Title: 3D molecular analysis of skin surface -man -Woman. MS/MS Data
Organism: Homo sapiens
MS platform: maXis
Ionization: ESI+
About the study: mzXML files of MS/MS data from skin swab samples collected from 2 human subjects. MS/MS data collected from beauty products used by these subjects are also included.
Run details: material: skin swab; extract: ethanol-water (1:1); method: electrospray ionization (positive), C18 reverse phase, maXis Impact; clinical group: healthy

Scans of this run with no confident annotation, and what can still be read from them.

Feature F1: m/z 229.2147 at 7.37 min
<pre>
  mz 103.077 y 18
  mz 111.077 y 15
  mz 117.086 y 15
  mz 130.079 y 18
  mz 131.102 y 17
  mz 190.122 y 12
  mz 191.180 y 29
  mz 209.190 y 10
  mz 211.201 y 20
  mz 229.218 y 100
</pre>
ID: Likely formula C14H28O2 ([M+H]+, ion C14H29O2+).

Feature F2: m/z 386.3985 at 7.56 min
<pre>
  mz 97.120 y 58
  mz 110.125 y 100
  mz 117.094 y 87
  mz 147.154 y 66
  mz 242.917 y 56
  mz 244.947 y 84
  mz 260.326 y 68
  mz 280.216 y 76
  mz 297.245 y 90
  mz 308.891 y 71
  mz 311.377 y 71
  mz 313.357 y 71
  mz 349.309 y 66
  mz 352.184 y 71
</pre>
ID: Tentative composition C24H52NO2+. This scan alone may not settle the call. Some main peaks are unassigned, so the spectrum may be mixed.

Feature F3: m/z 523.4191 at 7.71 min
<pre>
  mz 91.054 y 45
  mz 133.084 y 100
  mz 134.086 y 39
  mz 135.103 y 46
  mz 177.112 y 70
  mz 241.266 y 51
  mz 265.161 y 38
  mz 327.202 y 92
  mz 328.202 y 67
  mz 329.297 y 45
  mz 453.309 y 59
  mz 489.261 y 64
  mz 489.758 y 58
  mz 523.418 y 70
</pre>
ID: Tentative composition C28H59O8+. Some main peaks are unassigned, so the spectrum may be mixed.

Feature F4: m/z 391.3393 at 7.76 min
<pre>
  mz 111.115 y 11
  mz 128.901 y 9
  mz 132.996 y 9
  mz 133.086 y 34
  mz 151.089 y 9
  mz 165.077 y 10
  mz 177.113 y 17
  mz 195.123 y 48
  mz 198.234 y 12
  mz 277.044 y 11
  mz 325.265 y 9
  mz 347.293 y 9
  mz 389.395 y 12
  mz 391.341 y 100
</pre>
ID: Tentative composition C22H47O5+.

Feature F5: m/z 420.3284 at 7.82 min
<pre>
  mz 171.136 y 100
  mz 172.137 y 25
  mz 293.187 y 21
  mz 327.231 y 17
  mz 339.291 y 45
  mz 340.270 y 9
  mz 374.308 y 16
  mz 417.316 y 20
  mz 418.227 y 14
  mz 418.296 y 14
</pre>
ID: Tentative composition C22H46NO6+. This scan alone may not settle the call. Some main peaks are unassigned, so the spectrum may be mixed.

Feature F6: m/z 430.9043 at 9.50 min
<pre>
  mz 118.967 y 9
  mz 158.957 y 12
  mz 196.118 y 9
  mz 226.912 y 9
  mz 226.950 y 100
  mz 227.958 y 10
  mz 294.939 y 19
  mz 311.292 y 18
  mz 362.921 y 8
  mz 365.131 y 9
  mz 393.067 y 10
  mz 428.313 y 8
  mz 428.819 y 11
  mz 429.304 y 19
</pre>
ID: Reads as inorganic or metal-containing ion. This scan alone may not settle the call. Estimated probability 0.58.

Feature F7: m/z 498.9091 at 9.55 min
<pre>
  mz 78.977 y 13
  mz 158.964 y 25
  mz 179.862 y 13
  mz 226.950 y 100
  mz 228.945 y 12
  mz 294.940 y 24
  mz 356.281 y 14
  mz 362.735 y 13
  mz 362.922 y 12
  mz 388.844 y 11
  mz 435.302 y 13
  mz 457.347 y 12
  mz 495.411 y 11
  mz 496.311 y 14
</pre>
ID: Reads as inorganic or metal-containing ion. Estimated probability 0.65.

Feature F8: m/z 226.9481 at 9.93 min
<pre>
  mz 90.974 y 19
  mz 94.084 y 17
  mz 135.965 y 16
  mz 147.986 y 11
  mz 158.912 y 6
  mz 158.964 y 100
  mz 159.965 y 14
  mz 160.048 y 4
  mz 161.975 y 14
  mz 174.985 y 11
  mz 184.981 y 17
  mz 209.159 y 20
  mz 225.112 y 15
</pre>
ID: Reads as inorganic or metal-containing ion. Estimated probability 0.65.

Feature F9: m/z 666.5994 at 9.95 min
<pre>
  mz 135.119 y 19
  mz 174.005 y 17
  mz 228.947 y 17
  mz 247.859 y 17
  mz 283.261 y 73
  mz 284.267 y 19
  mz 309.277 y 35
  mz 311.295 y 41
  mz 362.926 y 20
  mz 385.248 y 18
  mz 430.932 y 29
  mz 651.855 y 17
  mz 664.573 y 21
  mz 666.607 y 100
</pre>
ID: Fragment formulas: 311.295 C20H39O2+, 309.277 C20H37O2+, 283.261 C18H35O2+. Tentative composition C41H80NO5+.
